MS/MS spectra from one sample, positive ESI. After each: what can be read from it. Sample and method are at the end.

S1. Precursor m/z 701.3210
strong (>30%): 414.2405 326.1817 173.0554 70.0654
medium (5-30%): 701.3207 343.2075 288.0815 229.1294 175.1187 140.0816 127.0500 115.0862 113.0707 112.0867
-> Low-mass fragments fit 173.0554 C6H9N2O4+, 140.0816 C6H10N3O+, 127.0500 C5H7N2O2+, 115.0862 C5H11N2O+, 113.0707 C5H9N2O+, 112.0867 C5H10N3+, 70.0654 C4H8N+. Possible markers: 70.0654 (proline immonium). tR 0.4 min.

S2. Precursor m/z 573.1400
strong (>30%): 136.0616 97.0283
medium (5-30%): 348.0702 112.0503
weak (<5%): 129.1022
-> Low-mass fragments fit 136.0616 C5H6N5+, 112.0503 C4H6N3O+, 97.0283 C5H5O2+. Possible markers: 136.0616 (protonated adenine). tR 0.4 min.

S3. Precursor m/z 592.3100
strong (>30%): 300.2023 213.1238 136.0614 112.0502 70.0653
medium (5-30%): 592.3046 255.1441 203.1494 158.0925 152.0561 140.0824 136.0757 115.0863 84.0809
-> Low-mass fragments fit 136.0757 C8H10NO+, 136.0614 C5H6N5+, 115.0863 C5H11N2O+, 112.0502 C4H6N3O+, 84.0809 C5H10N+, 70.0653 C4H8N+. Possible markers: 136.0614 (protonated adenine), 70.0653 (proline immonium). tR 0.5 min.

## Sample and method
Source: Mus musculus
Acquired on: Q Exactive
Preparation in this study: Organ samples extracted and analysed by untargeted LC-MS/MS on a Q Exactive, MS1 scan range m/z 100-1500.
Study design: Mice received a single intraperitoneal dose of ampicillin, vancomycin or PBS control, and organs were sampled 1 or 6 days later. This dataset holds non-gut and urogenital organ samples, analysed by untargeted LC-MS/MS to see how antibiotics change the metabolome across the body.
Sample metadata: material: spleen; sex: female
Title: ABX 3D Mouse Plates 22-28
Tags: 3DMouse
